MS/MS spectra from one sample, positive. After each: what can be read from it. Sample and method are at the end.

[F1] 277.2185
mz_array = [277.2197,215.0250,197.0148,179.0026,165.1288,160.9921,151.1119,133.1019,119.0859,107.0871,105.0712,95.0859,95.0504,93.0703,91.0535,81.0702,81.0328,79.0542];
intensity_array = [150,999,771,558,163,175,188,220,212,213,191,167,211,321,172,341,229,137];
label = ["C18H29O2+ (precursor)","","","","C11H17O+","","C10H15O+","C10H13+","C9H11+","C8H11+","C8H9+","C7H11+","C6H7O+","C7H9+","C7H7+","C6H9+","C5H5O+","C6H7+"]
Call: Tentative composition C18H29O2+. It comes off at 6.7 min.

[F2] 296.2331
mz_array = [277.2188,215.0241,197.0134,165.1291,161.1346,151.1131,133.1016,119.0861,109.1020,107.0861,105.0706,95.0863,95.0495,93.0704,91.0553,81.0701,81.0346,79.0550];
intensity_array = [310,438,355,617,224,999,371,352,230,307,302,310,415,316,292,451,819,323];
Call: Tentatively the lipid FA 18:3;O (C18H30O3, [M+H]+). What was isolated is the M+1 isotope of that ion. It comes off at 6.8 min.

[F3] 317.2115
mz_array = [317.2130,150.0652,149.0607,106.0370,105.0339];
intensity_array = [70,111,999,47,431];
label = ["","","C9H9O2+","","C7H5O+"]
Call: Tentatively the lipid FA 18:3;O (C18H30O3, [M+Na]+). This ion alone may not settle the call. It comes off at 6.8 min.

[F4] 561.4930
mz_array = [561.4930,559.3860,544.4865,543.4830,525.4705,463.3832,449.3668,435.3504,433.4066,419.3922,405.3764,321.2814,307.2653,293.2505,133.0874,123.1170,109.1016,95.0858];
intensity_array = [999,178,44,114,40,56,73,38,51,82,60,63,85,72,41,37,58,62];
label = ["C36H65O4+ (precursor)","","","C36H63O3+","C36H61O2+","C29H51O4+","C28H49O4+","C27H47O4+","C29H53O2+","C28H51O2+","C27H49O2+","C21H37O2+","C20H35O2+","C19H33O2+","","C9H15+","C8H13+","C7H11+"]
Call: Composition C36H65O4+; not identified further. Class: Fatty Acyls. It comes off at 6.8 min.

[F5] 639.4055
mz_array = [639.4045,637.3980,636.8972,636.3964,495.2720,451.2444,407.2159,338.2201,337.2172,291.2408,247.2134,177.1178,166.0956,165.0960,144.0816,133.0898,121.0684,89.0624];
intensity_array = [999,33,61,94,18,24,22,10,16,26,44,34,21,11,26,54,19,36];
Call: Tentative composition C33H60NaO10+. This ion alone may not settle the call. It comes off at 6.9 min.

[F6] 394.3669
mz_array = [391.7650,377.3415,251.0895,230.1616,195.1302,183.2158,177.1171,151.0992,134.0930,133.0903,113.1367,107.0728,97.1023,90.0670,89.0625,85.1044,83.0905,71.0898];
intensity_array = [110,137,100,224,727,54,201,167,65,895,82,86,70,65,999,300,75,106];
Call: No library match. No formula scored well. Mass differences fit NH3 to 377.3415. Low-mass fragments fit 97.1023 C7H13+. It comes off at 7.5 min.

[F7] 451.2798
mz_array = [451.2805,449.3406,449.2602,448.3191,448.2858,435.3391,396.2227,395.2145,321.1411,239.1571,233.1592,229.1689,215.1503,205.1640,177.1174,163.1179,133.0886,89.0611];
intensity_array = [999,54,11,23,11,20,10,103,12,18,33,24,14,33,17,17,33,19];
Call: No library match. No formula scored well. Mass differences fit C4H8 to 395.2145. Low-mass fragments fit 89.0611 C4H9O2+. Often a marker: 89.0611 (polyethylene glycol unit); isomers are possible. It comes off at 7.8 min.

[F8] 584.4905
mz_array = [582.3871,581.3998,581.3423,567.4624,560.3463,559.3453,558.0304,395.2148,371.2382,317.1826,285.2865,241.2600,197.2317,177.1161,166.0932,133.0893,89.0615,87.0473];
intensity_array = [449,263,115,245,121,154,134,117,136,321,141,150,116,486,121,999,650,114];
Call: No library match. No formula scored well. Mass differences fit NH3 to 567.4624. Low-mass fragments fit 89.0615 C4H9O2+. Often a marker: 89.0615 (polyethylene glycol unit); isomers are possible. It comes off at 8.1 min.

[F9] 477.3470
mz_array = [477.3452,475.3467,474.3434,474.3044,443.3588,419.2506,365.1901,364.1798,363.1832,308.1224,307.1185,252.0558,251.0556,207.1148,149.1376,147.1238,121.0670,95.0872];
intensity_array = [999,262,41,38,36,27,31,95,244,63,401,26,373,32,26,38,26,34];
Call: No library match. No formula scored well. Low-mass fragments fit 147.1238 C5H15N4O+, 95.0872 C7H11+. It comes off at 8.1 min.

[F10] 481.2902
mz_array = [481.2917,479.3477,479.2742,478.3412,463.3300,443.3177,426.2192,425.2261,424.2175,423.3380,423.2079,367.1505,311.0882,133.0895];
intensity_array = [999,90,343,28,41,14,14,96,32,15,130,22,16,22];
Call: Tentative composition C32H37N2O2+. A better scan would help confirm this. It comes off at 8.2 min.

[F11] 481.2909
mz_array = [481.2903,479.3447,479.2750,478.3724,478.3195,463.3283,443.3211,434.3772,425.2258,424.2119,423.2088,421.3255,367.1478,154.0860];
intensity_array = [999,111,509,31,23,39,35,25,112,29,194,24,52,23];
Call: Tentative composition C32H37N2O2+. A better scan would help confirm this. It comes off at 8.2 min.

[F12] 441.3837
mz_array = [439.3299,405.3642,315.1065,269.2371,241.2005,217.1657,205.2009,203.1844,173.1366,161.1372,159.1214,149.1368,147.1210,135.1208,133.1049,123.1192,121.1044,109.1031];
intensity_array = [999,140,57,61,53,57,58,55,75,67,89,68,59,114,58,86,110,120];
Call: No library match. No formula scored well. Mass differences fit 2 H2O to 405.3642. Low-mass fragments fit 109.1031 C8H13+. It comes off at 8.4 min.

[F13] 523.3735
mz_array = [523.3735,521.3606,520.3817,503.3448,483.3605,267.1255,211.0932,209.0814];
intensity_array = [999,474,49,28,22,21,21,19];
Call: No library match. Candidate ion formulas, none certain: C29H51N2O6+ 0.14. It comes off at 8.6 min.

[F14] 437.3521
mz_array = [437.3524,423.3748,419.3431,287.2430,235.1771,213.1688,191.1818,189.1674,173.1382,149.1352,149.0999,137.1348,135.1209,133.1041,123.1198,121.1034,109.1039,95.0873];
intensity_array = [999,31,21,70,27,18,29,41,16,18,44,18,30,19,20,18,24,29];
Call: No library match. No formula scored well. Mass differences fit H2O to 419.3431. Low-mass fragments fit 95.0873 C7H11+. It comes off at 8.9 min.

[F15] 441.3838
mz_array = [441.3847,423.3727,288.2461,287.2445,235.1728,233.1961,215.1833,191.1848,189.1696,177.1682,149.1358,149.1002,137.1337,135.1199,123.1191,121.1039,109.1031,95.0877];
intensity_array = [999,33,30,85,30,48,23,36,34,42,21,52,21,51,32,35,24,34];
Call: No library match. No formula scored well. Mass differences fit H2O to 423.3727. Low-mass fragments fit 137.1337 C10H17+, 109.1031 C8H13+. It comes off at 9.0 min.

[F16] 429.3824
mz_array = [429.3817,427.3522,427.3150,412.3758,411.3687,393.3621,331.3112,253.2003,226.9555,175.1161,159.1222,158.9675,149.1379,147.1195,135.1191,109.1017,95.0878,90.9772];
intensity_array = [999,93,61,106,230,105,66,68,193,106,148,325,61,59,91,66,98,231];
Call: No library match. No formula scored well. Mass differences fit H2O to 411.3687, 2 H2O to 393.3621. It comes off at 9.4 min.

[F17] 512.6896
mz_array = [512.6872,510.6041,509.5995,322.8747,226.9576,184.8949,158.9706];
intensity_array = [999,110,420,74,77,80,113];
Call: Likely inorganic or metal-containing ion. It comes off at 9.5 min.

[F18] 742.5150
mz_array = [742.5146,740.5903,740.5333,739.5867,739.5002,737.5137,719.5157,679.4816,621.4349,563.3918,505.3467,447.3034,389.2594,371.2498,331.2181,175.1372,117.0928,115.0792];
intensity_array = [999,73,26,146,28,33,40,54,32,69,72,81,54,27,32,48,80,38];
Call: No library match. No formula scored well. Low-mass fragments fit 117.0928 C6H13O2+. It comes off at 9.5 min.

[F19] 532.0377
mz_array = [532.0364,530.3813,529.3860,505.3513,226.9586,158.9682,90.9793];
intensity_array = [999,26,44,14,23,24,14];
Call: Likely inorganic or metal-containing ion. It comes off at 9.6 min.

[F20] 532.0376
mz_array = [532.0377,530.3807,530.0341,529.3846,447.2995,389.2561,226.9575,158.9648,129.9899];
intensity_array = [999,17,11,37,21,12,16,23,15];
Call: Likely inorganic or metal-containing ion. A better scan would help confirm this. It comes off at 9.7 min.

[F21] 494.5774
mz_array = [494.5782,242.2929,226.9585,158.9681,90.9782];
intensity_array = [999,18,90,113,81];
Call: Likely inorganic or metal-containing ion. A better scan would help confirm this. It comes off at 9.9 min.

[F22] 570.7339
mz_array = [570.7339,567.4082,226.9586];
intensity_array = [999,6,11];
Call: Likely inorganic or metal-containing ion. A better scan would help confirm this. It comes off at 10.0 min.

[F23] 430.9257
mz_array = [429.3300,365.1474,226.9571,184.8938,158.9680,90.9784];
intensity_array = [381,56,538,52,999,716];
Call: Likely inorganic or metal-containing ion. It comes off at 10.1 min.

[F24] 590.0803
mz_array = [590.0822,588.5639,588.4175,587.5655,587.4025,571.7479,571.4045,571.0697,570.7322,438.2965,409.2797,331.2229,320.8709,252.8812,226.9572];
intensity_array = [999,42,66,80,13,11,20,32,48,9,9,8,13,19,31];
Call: Likely inorganic or metal-containing ion. It comes off at 10.1 min.

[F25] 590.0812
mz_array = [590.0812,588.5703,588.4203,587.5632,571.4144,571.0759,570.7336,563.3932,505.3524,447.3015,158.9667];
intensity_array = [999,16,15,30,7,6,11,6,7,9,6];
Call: Likely inorganic or metal-containing ion. A better scan would help confirm this. It comes off at 10.2 min.

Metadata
Organism: Homo sapiens
Instrument: impact
Sample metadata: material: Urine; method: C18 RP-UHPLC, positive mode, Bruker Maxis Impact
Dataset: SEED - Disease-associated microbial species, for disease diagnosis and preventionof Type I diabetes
